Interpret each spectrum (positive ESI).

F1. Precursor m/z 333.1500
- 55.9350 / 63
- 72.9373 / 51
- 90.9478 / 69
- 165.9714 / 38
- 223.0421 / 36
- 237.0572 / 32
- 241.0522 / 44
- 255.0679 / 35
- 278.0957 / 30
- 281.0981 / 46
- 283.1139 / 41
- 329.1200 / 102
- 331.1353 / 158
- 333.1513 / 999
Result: Probably not a sample metabolite as such: iron adduct ion, FeC16H27N3O+. Confidence 0.70. RT = 7.5 min

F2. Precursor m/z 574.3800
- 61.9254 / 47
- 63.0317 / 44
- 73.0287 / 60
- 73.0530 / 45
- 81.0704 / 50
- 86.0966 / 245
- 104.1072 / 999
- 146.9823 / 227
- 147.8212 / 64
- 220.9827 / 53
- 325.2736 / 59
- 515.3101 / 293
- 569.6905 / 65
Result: Fragments with one fitting formula: 104.1072 C5H14NO+, 86.0966 C5H12N+, 81.0704 C6H9+, 73.0287 C3H5O2+. Often a marker: 104.1072 (choline), 86.0966 (leucine or isoleucine immonium); isomers are possible. RT = 7.5 min

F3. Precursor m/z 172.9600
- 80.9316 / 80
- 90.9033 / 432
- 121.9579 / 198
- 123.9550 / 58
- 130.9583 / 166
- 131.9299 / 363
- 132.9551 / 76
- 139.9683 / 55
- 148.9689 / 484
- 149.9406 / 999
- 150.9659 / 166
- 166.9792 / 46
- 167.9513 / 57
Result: Reads as inorganic or metal-containing ion. Confidence 0.80. RT = 7.5 min

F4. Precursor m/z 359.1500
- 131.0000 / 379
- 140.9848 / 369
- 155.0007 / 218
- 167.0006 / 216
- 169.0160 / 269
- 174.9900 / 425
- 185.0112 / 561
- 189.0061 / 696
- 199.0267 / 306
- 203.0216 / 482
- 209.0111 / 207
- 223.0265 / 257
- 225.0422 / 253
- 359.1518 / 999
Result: Reads as metal adduct ion. Confidence 0.81. RT = 7.5 min

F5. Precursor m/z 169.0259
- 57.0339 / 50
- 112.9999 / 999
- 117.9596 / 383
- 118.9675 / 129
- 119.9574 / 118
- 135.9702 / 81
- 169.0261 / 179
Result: Ion C4H10O5P+, likely [M+H]+ of C4H9O5P; structure open. Likely class: Organic phosphoric acids and derivatives. A better scan would help confirm this. Confidence 0.84. RT = 7.5 min.
Peak assignments: 57.0339 = C3H5O+ (loss of CH5O4P); 112.9999 = CH6O4P+ (loss of C3H4O); 169.0261 = precursor
Candidates for C4H9O5P [M+H]+, with the chance of each: methyl oxiran-2-ylmethyl hydrogen phosphate, COP(=O)(O)OCC1CO1 (0.12); COP1(=O)OCC(O)CO1 (0.03); other (0.85)

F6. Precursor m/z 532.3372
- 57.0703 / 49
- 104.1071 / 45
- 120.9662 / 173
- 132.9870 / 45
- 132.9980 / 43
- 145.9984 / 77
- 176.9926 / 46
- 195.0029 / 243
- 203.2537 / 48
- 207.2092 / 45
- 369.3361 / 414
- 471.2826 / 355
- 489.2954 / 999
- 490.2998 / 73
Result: Tentatively the lipid LPE 20:0 (C25H52NO7P, [M+Na]+). Confidence 0.66. RT = 7.5 min.
Peak assignments: 57.0703 = C4H9+; 104.1071 = C5H14NO+; 145.9984 = C2H6NNaO3P+; 176.9926 = C3H7NaO5P+; 195.0029 = C3H9NaO6P+; 369.3361 = C23H45O3+ (loss of C2H7NNaO4P); 489.2954 = C23H47NaO7P+ (loss of C2H5N)

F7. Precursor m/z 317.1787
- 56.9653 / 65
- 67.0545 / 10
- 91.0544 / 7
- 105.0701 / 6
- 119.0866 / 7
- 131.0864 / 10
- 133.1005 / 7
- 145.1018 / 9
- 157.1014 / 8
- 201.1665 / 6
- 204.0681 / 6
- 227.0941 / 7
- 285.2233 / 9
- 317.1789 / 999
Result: Fragments with one fitting formula: 157.1014 C12H13+, 145.1018 C11H13+, 105.0701 C8H9+, 91.0544 C7H7+, 67.0545 C5H7+. RT = 7.5 min

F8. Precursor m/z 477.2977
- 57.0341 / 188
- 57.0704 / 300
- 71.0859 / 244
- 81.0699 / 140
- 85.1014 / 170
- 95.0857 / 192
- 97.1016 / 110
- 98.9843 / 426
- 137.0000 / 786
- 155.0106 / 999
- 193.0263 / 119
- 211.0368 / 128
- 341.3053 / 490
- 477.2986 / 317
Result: Best ion formula, uncertain: C24H46O7P+. Another ion of the same compound would help confirm this. Confidence 0.82. RT = 7.5 min.
Peak assignments: 57.0341 = C3H5O+; 57.0704 = C4H9+; 71.0859 = C5H11+; 81.0699 = C6H9+; 85.1014 = C6H13+; 95.0857 = C7H11+; 97.1016 = C7H13+; 98.9843 = H4O4P+; 137.0000 = C3H6O4P+; 155.0106 = C3H8O5P+; 193.0263 = C6H10O5P+; 211.0368 = C6H12O6P+; 341.3053 = C21H41O3+ (loss of C3H5O4P); 477.2986 = precursor

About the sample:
Source: Mus musculus
Mass spectrometer: Q Exactive
Method: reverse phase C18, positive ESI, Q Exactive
Extract: methanol-water (1:1)
Project: ABX 3D Mouse Plates 1-16
MassIVE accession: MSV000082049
